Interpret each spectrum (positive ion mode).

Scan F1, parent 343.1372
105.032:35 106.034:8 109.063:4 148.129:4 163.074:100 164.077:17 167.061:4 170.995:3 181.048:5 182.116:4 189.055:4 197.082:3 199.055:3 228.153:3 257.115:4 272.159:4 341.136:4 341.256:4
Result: Ion formula probably C17H19N4O4+. This scan alone may not settle the call. Observed at 152 s.
Annotated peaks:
- 163.074: C10H11O2+
- 105.032: C7H5O+

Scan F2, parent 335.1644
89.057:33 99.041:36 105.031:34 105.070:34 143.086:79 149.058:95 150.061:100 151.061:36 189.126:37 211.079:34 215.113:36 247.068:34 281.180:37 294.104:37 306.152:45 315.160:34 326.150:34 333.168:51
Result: Ion formula probably C20H24NaO3+. Another ion of the same compound would help confirm this. Observed at 227 s.

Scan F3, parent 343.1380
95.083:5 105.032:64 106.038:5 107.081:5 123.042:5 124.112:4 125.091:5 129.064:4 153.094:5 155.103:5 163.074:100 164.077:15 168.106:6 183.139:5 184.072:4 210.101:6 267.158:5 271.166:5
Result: Ion formula probably C16H23O8+. Another ion of the same compound would help confirm this. Observed at 263 s.
Annotated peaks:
- 163.074: C10H11O2+
- 123.042: C7H7O2+
- 105.032: C7H5O+

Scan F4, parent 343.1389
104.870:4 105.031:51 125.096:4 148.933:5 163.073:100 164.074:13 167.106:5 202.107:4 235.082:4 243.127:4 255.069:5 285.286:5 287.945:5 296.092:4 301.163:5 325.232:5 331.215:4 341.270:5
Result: Ion formula probably C16H23O8+. Observed at 313 s.
Annotated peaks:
- 235.082: C9H15O7+
- 167.106: C10H15O2+
- 163.073: C10H11O2+
- 125.096: C8H13O+
- 105.031: C7H5O+
Structure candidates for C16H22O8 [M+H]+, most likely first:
- 0.10 O=C(OCCCOC1OC(CO)C(O)C(O)C1O)c1ccccc1 (in silico)
- 0.90 other

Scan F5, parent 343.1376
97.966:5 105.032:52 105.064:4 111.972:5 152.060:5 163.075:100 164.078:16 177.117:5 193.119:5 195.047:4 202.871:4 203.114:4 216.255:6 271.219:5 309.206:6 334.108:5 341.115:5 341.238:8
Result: Ion formula probably C16H23O8+. Another ion of the same compound would help confirm this. Observed at 330 s.
Annotated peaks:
- 195.047: C6H11O7+
- 193.119: C12H17O2+
- 163.075: C10H11O2+
- 105.032: C7H5O+

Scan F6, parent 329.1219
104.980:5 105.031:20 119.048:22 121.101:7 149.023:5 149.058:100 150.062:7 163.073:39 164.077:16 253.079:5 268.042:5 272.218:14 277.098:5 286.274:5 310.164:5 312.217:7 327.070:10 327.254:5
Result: Ion C16H17N4O4+, likely [M+H]+ of C16H16N4O4; structure open. This scan alone may not settle the call. Observed at 342 s.
Annotated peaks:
- 149.058: C9H9O2+
- 149.023: C8H5O3+
- 121.101: C9H13+
- 119.048: C8H7O+

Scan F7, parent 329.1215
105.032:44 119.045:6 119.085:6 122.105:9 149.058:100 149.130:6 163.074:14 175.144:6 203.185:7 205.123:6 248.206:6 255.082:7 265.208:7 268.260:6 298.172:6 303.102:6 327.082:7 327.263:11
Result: Ion C16H17N4O4+, likely [M+H]+ of C16H16N4O4; structure open. This scan alone may not settle the call. Observed at 343 s.
Annotated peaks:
- 205.123: C13H17O2+
- 163.074: C10H11O2+
- 149.058: C9H9O2+
- 119.085: C9H11+
- 119.045: C3H7N2O3+
- 105.032: C7H5O+

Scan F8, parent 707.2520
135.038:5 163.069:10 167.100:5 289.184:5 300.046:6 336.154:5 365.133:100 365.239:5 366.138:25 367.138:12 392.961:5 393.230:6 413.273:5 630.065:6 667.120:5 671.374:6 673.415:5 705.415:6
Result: Ion formula probably C32H44NaO16+. Observed at 349 s.
Annotated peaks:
- 365.239: C23H34NaO2+

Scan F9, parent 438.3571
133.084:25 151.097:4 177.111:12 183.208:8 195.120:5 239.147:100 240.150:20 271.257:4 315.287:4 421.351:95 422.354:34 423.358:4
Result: Ion formula probably C26H48NO4+. Another ion of the same compound would help confirm this. Observed at 414 s.

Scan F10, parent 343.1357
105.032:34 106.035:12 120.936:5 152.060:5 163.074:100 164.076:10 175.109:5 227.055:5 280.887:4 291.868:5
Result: Ion formula probably C16H23O8+. Observed at 430 s.
Annotated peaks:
- 227.055: C10H11O6+
- 175.109: C12H15O+
- 163.074: C10H11O2+
- 105.032: C7H5O+
Structure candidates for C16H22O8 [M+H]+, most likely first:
- 0.10 O=C(OCCCOC1OC(CO)C(O)C(O)C1O)c1ccccc1 (in silico)
- 0.90 other

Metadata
Organism: Homo sapiens
Acquired on: maXis
Study design: Skin swabs from two human subjects were collected over a grid of body sites and time points to map molecules across the skin surface. Beauty products, chemical standards, cosmetic ingredients, human cells and microbe extracts were run as references for molecular networking.
Material: skin swab
Study: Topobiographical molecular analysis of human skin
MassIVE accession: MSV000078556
